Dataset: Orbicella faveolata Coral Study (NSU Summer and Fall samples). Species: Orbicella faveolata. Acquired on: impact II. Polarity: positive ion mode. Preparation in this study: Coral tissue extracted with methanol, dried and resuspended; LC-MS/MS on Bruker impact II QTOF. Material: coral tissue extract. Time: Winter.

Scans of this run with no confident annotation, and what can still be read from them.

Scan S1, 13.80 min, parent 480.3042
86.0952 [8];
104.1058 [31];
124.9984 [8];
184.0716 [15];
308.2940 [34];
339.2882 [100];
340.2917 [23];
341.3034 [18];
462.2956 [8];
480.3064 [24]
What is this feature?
Composition C23H47NO7P+; not identified further. This scan alone may not settle the call.

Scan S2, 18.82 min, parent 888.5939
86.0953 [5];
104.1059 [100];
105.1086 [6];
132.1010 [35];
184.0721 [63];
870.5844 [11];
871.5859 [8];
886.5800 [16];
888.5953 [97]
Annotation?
Losses from the precursor: H2O to 870.5844. Fragments with one fitting formula: 132.1010 C6H14NO2+, 104.1059 C5H14NO+, 86.0953 C5H12N+.

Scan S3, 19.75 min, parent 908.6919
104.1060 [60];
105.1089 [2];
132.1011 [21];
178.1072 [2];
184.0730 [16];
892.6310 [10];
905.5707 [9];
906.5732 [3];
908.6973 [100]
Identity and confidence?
Fragments with one fitting formula: 132.1011 C6H14NO2+, 104.1060 C5H14NO+.
